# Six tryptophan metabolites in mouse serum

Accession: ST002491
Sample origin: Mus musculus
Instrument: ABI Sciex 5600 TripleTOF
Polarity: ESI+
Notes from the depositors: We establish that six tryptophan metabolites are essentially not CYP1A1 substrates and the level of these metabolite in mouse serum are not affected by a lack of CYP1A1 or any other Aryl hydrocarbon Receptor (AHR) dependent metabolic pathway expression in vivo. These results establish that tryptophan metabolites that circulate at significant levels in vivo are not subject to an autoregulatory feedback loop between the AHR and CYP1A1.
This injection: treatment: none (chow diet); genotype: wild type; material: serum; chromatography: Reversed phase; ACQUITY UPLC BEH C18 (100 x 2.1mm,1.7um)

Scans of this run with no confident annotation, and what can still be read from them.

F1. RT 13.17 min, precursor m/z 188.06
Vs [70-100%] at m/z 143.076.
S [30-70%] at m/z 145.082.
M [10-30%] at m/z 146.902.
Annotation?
Reads as inorganic or metal-containing ion. This scan alone may not settle the call. (p = 0.78)

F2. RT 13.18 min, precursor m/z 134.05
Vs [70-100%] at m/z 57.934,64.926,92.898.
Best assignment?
Reads as inorganic or metal-containing ion. (p = 0.80)

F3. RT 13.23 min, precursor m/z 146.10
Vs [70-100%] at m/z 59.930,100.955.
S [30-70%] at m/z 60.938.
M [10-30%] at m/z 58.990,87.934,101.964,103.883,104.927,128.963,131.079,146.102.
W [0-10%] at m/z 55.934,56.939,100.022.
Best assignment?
Reads as inorganic or metal-containing ion. (p = 0.80)

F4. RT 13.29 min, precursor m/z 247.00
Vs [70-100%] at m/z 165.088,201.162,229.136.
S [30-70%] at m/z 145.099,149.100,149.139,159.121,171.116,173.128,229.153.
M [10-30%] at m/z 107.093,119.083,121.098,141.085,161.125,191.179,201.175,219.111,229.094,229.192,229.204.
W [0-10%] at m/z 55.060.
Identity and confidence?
Reads as inorganic or metal-containing ion. This scan alone may not settle the call. (p = 0.78)

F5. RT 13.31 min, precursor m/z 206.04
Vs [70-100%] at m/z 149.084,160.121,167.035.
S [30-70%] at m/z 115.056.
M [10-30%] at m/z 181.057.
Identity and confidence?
Reads as inorganic or metal-containing ion. This scan alone may not settle the call. (p = 0.78)

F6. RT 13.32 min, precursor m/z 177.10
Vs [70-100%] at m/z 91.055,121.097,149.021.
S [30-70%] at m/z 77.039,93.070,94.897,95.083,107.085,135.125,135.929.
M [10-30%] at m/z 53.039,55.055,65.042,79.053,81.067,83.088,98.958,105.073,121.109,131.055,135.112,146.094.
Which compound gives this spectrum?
Fragments with one fitting formula: 121.097 C4H13N2O2+, 107.085 C8H11+, 93.070 C7H9+, 55.055 C4H7+, 53.039 C4H5+. No confident formula. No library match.

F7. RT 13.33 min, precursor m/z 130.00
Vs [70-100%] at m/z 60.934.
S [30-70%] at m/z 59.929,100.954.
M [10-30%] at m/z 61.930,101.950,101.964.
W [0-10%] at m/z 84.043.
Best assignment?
Reads as inorganic or metal-containing ion. (p = 0.80)

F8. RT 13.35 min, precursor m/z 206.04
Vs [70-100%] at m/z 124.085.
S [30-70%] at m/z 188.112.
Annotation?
Reads as inorganic or metal-containing ion. This scan alone may not settle the call. (p = 0.78)

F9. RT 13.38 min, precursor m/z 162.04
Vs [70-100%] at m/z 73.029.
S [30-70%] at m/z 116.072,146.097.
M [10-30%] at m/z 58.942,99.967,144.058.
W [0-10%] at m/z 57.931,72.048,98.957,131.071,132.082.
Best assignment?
Fragments with one fitting formula: 73.029 C3H5O2+. No confident formula. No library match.

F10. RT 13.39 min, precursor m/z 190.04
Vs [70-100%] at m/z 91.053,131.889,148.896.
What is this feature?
Reads as inorganic or metal-containing ion. This scan alone may not settle the call. (p = 0.78)

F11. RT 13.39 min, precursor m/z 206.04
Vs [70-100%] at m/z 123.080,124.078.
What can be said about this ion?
Reads as inorganic or metal-containing ion. This scan alone may not settle the call. (p = 0.78)

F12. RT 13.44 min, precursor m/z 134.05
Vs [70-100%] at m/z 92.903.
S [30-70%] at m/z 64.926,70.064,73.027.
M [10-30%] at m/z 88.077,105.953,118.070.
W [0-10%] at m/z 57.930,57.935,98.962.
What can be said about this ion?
Reads as inorganic or metal-containing ion. This scan alone may not settle the call. (p = 0.78)

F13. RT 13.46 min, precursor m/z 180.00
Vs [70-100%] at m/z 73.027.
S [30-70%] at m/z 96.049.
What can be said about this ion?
Reads as inorganic or metal-containing ion. This scan alone may not settle the call. (p = 0.78)

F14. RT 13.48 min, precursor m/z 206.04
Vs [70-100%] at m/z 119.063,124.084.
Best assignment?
Reads as inorganic or metal-containing ion. This scan alone may not settle the call. (p = 0.78)

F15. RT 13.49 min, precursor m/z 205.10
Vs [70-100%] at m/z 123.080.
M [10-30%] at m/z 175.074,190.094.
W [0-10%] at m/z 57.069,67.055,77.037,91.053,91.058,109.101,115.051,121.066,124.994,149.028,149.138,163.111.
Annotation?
Fragments with one fitting formula: 67.055 C5H7+. No confident formula. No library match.

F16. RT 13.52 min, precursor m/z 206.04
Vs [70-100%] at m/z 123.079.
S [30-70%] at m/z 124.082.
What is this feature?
Reads as inorganic or metal-containing ion. This scan alone may not settle the call. (p = 0.78)

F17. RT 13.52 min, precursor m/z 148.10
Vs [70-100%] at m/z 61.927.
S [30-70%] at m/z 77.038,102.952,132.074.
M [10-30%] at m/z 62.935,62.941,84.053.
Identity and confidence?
Reads as inorganic or metal-containing ion. This scan alone may not settle the call. (p = 0.78)

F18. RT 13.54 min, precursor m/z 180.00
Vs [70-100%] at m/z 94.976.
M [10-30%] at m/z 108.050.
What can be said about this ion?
Reads as inorganic or metal-containing ion. This scan alone may not settle the call. (p = 0.78)

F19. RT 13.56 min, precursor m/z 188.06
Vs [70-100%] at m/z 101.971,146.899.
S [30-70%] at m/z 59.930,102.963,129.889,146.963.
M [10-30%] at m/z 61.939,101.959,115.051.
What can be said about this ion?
Reads as inorganic or metal-containing ion. This scan alone may not settle the call. (p = 0.78)

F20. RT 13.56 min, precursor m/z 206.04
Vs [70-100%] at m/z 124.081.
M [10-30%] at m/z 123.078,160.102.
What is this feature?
Reads as inorganic or metal-containing ion. This scan alone may not settle the call. (p = 0.78)

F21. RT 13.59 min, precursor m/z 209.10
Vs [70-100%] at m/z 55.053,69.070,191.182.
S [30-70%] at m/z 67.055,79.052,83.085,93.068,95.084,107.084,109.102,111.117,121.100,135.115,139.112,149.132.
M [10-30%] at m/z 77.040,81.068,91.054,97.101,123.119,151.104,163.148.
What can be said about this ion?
Reads as inorganic or metal-containing ion. This scan alone may not settle the call. (p = 0.78)

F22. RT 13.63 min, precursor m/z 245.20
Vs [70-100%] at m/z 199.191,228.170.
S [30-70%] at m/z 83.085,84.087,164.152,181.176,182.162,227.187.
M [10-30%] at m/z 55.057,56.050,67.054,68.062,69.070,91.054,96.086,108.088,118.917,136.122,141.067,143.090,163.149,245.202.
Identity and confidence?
Reads as inorganic or metal-containing ion. This scan alone may not settle the call. (p = 0.78)
